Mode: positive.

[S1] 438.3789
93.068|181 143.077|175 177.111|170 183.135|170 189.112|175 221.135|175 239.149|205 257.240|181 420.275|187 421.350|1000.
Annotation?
Tentative composition C23H52NO6+. A better scan would help confirm this. Much of the strong signal is not assigned to this ion. Elutes at 416 s.

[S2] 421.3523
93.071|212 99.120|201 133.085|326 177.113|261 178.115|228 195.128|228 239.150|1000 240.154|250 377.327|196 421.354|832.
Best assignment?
Likely formula C23H48O6 ([M+H]+, ion C23H49O6+). Elutes at 421 s.

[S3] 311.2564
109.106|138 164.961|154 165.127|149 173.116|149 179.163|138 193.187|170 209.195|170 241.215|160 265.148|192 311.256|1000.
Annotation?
Tentative composition C19H35O3+. A better scan would help confirm this. Elutes at 417 s.

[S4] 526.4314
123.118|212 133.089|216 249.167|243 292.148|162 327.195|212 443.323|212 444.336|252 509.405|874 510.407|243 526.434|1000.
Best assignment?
Tentative composition C27H60NO8+. A better scan would help confirm this. (p = 0.83). Elutes at 399 s.
Peaks: 526.434 C27H60NO8+ precursor; 509.405 C27H57O8+ (NH3 lost); 249.167 C12H25O5+; 123.118 C9H15+

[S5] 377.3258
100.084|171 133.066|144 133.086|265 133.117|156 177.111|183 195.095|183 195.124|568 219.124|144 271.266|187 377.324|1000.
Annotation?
Likely formula C21H44O5 ([M+H]+, ion C21H45O5+). Elutes at 421 s.

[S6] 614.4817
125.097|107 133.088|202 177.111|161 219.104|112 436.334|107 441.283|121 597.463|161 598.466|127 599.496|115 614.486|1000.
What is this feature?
Composition C31H68NO10+; not identified further. A better scan would help confirm this. Elutes at 397 s.

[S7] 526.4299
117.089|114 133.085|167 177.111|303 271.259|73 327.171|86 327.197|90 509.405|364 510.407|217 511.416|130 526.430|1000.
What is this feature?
Tentative composition C27H60NO8+. A better scan would help confirm this. Elutes at 405 s.

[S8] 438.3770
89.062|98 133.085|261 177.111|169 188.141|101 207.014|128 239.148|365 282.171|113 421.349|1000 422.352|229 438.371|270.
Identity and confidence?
Likely formula C23H48O6 ([M+NH4]+, ion C23H52NO6+). Likely class: Organooxygen compounds. A better scan would help confirm this. (p = 0.91). Elutes at 408 s.
Possible structures for C23H48O6 [M+NH4]+ (probability): 2-[2-[2-[2-(2-tridecoxyethoxy)ethoxy]ethoxy]ethoxy]ethanol, CCCCCCCCCCCCCOCCOCCOCCOCCOCCO: 34%; CCCCCCCCCCC(C)COCCOCCOCCOCCOCCO (in silico): 3%; other: 63%
Peaks: 421.349 C23H49O6+ (NH3 lost); 239.148 C10H23O6+

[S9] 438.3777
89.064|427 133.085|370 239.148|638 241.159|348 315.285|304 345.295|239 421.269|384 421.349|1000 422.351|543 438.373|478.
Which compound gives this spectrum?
Composition C23H52NO6+; not identified further. A better scan would help confirm this. Much of the strong signal is not assigned to this ion. Elutes at 410 s.

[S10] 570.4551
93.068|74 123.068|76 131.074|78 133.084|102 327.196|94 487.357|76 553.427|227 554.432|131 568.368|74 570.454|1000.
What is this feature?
Composition C29H64NO9+; not identified further. A better scan would help confirm this. Elutes at 407 s.

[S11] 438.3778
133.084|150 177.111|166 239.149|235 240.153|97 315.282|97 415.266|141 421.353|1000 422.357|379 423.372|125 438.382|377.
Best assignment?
Tentative composition C23H52NO6+. This ion alone may not settle the call. (p = 0.89). Elutes at 421 s.
Peaks: 438.382 C23H52NO6+ precursor; 421.353 C23H49O6+ (NH3 lost); 239.149 C10H23O6+

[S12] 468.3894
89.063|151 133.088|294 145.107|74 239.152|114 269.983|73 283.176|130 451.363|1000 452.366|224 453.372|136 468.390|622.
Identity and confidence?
Composition C24H54NO7+; not identified further. Likely class: Organooxygen compounds. A better scan would help confirm this. (p = 0.95). Elutes at 398 s.
Peaks: 468.390 C24H54NO7+ precursor; 451.363 C24H51O7+ (NH3 lost); 283.176 C12H27O7+

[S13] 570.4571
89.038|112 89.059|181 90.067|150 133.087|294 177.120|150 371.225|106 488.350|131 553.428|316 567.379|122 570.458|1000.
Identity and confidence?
Composition C29H64NO9+; not identified further. A better scan would help confirm this. Elutes at 399 s.

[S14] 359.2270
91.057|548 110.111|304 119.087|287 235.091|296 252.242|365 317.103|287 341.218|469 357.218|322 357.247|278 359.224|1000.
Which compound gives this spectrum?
Mass differences fit H2O to 341.218. Elutes at 391 s.

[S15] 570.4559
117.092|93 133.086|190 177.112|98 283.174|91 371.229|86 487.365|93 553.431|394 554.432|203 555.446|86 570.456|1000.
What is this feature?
Composition C29H64NO9+; not identified further. Likely class: Organooxygen compounds. A better scan would help confirm this. (p = 0.94). Elutes at 404 s.
Peaks: 570.456 C29H64NO9+ precursor; 554.432 C28H60NO9+ (CH4 lost); 553.431 C29H61O9+ (NH3 lost); 371.229 C16H35O9+; 283.174 C12H27O7+; 177.112 C8H17O4+; 133.086 C6H13O3+; 117.092 C6H13O2+

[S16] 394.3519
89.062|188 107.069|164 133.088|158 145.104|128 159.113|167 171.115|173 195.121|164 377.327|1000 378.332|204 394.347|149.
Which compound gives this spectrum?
Likely formula C21H44O5 ([M+NH4]+, ion C21H48NO5+). Likely class: Organooxygen compounds. A better scan would help confirm this. (p = 0.92). Elutes at 423 s.
Possible structures for C21H44O5 [M+NH4]+ (probability): 2-[2-[2-(2-tridecoxyethoxy)ethoxy]ethoxy]ethanol, CCCCCCCCCCCCCOCCOCCOCCOCCO: 21%; 2-[2-[2-[2-(11-methyldodecoxy)ethoxy]ethoxy]ethoxy]ethanol, CC(C)CCCCCCCCCCOCCOCCOCCOCCO: 9%; CCCCCCCCCC(C)CCOCCOCCOCCOCCO (in silico): 3%; other: 67%
Peaks: 377.327 C21H45O5+ (NH3 lost); 195.121 C8H19O5+; 107.069 C4H11O3+

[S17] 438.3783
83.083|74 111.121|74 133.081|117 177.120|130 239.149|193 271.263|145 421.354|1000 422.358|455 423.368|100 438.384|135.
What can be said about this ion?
Likely formula C23H48O6 ([M+NH4]+, ion C23H52NO6+). Likely class: Organooxygen compounds. A better scan would help confirm this. (p = 0.91). Elutes at 420 s.
Possible structures for C23H48O6 [M+NH4]+ (probability): 2-[2-[2-[2-(2-tridecoxyethoxy)ethoxy]ethoxy]ethoxy]ethanol, CCCCCCCCCCCCCOCCOCCOCCOCCOCCO: 34%; CCCCCCCCCCC(C)COCCOCCOCCOCCOCCO (in silico): 3%; other: 63%
Peaks: 438.384 C23H52NO6+ precursor; 421.354 C23H49O6+ (NH3 lost); 239.149 C10H23O6+

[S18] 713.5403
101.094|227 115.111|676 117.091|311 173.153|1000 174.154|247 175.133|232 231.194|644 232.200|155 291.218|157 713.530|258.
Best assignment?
Likely formula C37H76O12 ([M+H]+, ion C37H77O12+). Likely class: Organooxygen compounds. (p = 0.81). Elutes at 427 s.
Possible structures for C37H76O12 [M+H]+ (probability): CCCCOCC(C)OCC(C)OCC(C)OCC(C)OCC(C)OCC(C)OCC(C)OCC(C)OCC(C)OCC(C)OCC(C)O: 21%; CCCCOC(C)COC(C)COC(C)COC(C)COC(C)COC(C)COC(C)COC(C)COC(C)COC(C)COC(C)CO: 15%; CCCCOCCCOCCCOCCCOCCCOCCCOCCCOCCCOCCCOCCCOCCCOCCCO: 3%; other: 61%
Peaks: 291.218 C15H31O5+; 231.194 C13H27O3+; 175.133 C9H19O3+; 173.153 C10H21O2+; 117.091 C6H13O2+; 115.111 C7H15O+; 101.094 C6H13O+

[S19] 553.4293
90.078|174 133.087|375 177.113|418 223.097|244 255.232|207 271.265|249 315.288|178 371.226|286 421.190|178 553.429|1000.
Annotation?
Tentative composition C29H61O9+. A better scan would help confirm this. Elutes at 417 s.

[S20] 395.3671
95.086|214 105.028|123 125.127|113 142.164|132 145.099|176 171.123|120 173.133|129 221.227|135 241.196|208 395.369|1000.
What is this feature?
Tentative composition C29H47+. A better scan would help confirm this. Elutes at 429 s.

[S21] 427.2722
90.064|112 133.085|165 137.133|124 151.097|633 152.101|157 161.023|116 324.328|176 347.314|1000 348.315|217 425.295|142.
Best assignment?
Likely 2-[2-(2-tetradecoxyethoxy)ethoxy]ethyl hydrogen sulfate, CCCCCCCCCCCCCCOCCOCCOCCOS(=O)(=O)O or a close isomer (C20H42O7S, [M+H]+). (p = 0.71). Elutes at 422 s.
Possible structures for C20H42O7S [M+H]+ (probability): 2-[2-(2-tetradecoxyethoxy)ethoxy]ethyl hydrogen sulfate, CCCCCCCCCCCCCCOCCOCCOCCOS(=O)(=O)O: 71%; other: 29%
Peaks: 347.314 C20H43O4+ (SO3 lost); 151.097 C6H15O4+; 137.133 C10H17+; 133.085 C6H13O3+

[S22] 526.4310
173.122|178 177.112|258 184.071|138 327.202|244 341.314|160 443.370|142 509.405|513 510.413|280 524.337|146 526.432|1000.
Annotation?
Composition C27H60NO8+; not identified further. Likely class: Organooxygen compounds. A better scan would help confirm this. (p = 0.94). Elutes at 400 s.
Peaks: 526.432 C27H60NO8+ precursor; 509.405 C27H57O8+ (NH3 lost); 443.370 C26H51O5+ (CH9NO3 lost); 327.202 C14H31O8+

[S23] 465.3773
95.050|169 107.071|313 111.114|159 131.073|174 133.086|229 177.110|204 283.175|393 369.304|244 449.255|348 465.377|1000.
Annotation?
Tentative composition C25H53O7+. A better scan would help confirm this. Elutes at 420 s.

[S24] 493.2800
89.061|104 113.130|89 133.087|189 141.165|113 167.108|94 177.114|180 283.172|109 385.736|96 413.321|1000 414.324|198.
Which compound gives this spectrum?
Likely formula C22H46O8S ([M+Na]+, ion C22H46NaO8S+). This ion alone may not settle the call. (p = 0.72). Elutes at 427 s.
Peaks: 413.321 C22H46NaO5+ (SO3 lost); 283.172 C14H28NaO2S+; 177.114 C8H17O4+; 167.108 C10H15O2+; 141.165 C10H21+; 133.087 C6H13O3+; 89.061 C4H9O2+

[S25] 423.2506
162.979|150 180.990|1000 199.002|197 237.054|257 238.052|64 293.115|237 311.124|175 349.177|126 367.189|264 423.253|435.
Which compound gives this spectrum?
[M+H]+ of C20H39O7P, probably dibutyl 2-dibutoxyphosphorylbutanedioate, CCCCOC(=O)CC(C(=O)OCCCC)P(=O)(OCCCC)OCCCC. (p = 0.75). Elutes at 404 s.
Possible structures for C20H39O7P [M+H]+ (probability): dibutyl 2-dibutoxyphosphorylbutanedioate, CCCCOC(=O)CC(C(=O)OCCCC)P(=O)(OCCCC)OCCCC: 75%; other: 25%
Peaks: 423.253 C20H40O7P+ precursor; 367.189 C16H32O7P+ (C4H8 lost); 349.177 C16H30O6P+ (C4H10O lost); 311.124 C12H24O7P+; 293.115 C12H22O6P+; 237.054 C8H14O6P+; 180.990 C4H6O6P+; 162.979 C4H4O5P+

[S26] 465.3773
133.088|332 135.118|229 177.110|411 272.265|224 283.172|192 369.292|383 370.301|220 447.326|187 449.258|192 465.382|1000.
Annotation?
Tentative composition C25H53O7+. A better scan would help confirm this. Much of the strong signal is not assigned to this ion. Elutes at 419 s.

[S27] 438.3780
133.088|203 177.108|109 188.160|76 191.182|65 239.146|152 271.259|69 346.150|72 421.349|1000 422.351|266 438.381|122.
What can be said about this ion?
Composition C23H52NO6+; not identified further. Likely class: Organooxygen compounds. A better scan would help confirm this. (p = 0.97). Elutes at 407 s.
Peaks: 438.381 C23H52NO6+ precursor; 421.349 C23H49O6+ (NH3 lost)

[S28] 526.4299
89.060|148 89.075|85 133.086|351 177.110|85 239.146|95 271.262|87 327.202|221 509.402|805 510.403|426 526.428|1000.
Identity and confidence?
Tentative composition C27H60NO8+. Likely class: Organooxygen compounds. A better scan would help confirm this. (p = 0.89). Elutes at 407 s.
Peaks: 526.428 C27H60NO8+ precursor; 510.403 C26H56NO8+ (CH4 lost); 509.402 C27H57O8+ (NH3 lost); 327.202 C14H31O8+; 271.262 C17H35O2+; 239.146 C10H23O6+

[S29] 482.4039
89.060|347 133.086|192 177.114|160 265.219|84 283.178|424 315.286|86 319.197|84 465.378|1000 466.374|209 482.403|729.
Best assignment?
Composition C25H56NO7+; not identified further. Likely class: Organooxygen compounds. A better scan would help confirm this. (p = 0.92). Elutes at 406 s.
Peaks: 482.403 C25H56NO7+ precursor; 466.374 C24H52NO7+ (CH4 lost); 465.378 C25H53O7+ (NH3 lost); 283.178 C12H27O7+; 265.219 C17H29O2+

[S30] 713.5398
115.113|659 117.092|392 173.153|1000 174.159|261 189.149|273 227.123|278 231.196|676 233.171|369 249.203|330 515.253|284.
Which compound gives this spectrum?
Tentative composition C37H77O12+. Elutes at 428 s.

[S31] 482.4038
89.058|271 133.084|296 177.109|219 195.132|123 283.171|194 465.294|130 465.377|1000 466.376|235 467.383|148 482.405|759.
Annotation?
Composition C25H56NO7+; not identified further. A better scan would help confirm this. Elutes at 408 s.

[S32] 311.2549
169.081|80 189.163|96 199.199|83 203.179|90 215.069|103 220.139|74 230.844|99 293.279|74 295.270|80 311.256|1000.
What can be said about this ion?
Tentative composition C19H35O3+. A better scan would help confirm this. Elutes at 423 s.

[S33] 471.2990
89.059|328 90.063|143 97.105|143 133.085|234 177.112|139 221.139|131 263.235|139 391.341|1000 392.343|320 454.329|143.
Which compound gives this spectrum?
Composition C22H47O8S+; not identified further. A better scan would help confirm this. Elutes at 426 s.

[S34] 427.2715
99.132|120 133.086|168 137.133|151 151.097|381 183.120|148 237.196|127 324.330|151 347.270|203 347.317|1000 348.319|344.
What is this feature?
Likely 2-[2-(2-tetradecoxyethoxy)ethoxy]ethyl hydrogen sulfate, CCCCCCCCCCCCCCOCCOCCOCCOS(=O)(=O)O or a close isomer (C20H42O7S, [M+H]+). (p = 0.71). Elutes at 420 s.
Possible structures for C20H42O7S [M+H]+ (probability): 2-[2-(2-tetradecoxyethoxy)ethoxy]ethyl hydrogen sulfate, CCCCCCCCCCCCCCOCCOCCOCCOS(=O)(=O)O: 71%; other: 29%
Peaks: 347.317 C20H43O4+ (SO3 lost); 183.120 C11H19S+; 151.097 C6H15O4+; 137.133 C10H17+; 133.086 C6H13O3+

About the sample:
Organism listed for the study: Homo sapiens
Acquired on: maXis
Sample metadata: material: shirt swab; method: reverse phase C18, positive ESI, Maxis Impact II; time: Week 11
Title: Lululemon clothes study
